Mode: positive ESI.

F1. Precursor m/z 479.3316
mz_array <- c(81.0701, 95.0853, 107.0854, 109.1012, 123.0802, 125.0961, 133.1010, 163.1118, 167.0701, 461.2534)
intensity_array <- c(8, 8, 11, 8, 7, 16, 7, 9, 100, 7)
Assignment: Small ions: 163.1118 C11H15O+, 133.1010 C10H13+, 123.0802 C8H11O+, 109.1012 C8H13+, 107.0854 C8H11+, 95.0853 C7H11+, 81.0701 C6H9+. Tentative formulas, best first: C27H47N2O3S+ (score 0.08, explains 96%). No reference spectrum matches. Eluted at 317 s.

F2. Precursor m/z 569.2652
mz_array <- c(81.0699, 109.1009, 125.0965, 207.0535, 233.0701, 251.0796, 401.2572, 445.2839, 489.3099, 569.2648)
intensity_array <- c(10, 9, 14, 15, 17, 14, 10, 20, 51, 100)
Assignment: Precursor loses SO3 to 489.3099. Small ions: 109.1009 C8H13+, 81.0699 C6H9+. Formula: undetermined. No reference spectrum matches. Eluted at 363 s.

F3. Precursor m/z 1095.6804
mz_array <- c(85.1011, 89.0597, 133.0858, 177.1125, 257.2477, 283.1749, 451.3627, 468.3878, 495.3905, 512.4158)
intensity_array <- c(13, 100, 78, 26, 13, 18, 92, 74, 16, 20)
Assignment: Small ions: 133.0858 C6H13O3+, 89.0597 C4H9O2+, 85.1011 C6H13+. Commonly read as 133.0858 (polyethylene glycol unit), 89.0597 (polyethylene glycol unit), though other structures fit. Formula: undetermined. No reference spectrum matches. Eluted at 362 s.

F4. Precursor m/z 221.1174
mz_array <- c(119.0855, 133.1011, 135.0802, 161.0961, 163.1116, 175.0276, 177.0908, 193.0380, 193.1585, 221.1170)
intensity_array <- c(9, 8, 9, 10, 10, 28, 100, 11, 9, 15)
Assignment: C13H17O3+; most likely C13H16O3 as [M+H]+. No structure assigned. Eluted at 186 s.
Peak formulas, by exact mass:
  119.0855 C9H11+
  133.1011 C10H13+ (C3H4O3 lost)
  161.0961 C11H13O+ (C2H4O2 lost)
  163.1116 C11H15O+ (C2H2O2 lost)
  177.0908 C11H13O2+ (C2H4O lost)
  221.1170 C13H17O3+ precursor

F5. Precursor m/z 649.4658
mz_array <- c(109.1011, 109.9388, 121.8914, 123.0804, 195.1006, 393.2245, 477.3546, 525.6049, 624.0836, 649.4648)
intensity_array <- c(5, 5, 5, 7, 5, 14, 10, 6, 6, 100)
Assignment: Best ion formula, uncertain: C36H66NaO8+. Eluted at 511 s.
Peak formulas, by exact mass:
  109.1011 C8H13+
  123.0804 C8H11O+
  195.1006 C11H15O3+
  393.2245 C20H34NaO6+
  477.3546 C27H50NaO5+
  649.4648 C36H66NaO8+ precursor

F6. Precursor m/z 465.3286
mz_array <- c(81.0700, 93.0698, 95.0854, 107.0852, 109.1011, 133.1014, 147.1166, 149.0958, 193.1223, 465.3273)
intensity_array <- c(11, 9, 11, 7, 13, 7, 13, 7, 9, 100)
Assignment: Small ions: 149.0958 C10H13O+, 147.1166 C11H15+, 133.1014 C10H13+, 109.1011 C8H13+, 107.0852 C8H11+, 95.0854 C7H11+, 93.0698 C7H9+, 81.0700 C6H9+. Formula: undetermined. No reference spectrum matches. Eluted at 428 s.

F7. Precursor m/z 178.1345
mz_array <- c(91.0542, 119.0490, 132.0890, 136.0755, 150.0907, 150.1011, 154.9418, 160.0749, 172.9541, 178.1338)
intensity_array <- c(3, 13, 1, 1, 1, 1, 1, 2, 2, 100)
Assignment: Best ion formula, uncertain: C10H16N3+. Eluted at 72 s.

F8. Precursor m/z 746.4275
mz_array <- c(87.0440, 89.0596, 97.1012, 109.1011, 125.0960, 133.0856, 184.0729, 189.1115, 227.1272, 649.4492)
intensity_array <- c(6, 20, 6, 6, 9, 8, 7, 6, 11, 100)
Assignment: Small ions: 133.0856 C6H13O3+, 109.1011 C8H13+, 97.1012 C7H13+, 89.0596 C4H9O2+, 87.0440 C4H7O2+. Commonly read as 89.0596 (polyethylene glycol unit), though other structures fit. Formula: undetermined. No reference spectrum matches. Eluted at 367 s.

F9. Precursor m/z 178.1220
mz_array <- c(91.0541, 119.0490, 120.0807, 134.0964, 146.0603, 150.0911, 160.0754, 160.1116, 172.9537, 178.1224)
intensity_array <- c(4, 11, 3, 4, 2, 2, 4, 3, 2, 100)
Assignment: The ion is C11H16NO+. A better scan would help confirm this. Eluted at 36 s.
Peak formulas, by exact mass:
  91.0541 C7H7+ (C4H9NO lost)
  119.0490 C8H7O+ (C3H9N lost)
  120.0807 C8H10N+ (C3H6O lost)
  134.0964 C9H12N+ (C2H4O lost)
  150.0911 C9H12NO+ (C2H4 lost)
  160.1116 C11H14N+ (H2O lost)
  178.1224 C11H16NO+ precursor

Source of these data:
Study organism: Homo sapiens
Acquired on: Q Exactive
Sample: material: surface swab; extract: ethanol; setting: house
Project: Homechem LCMS data
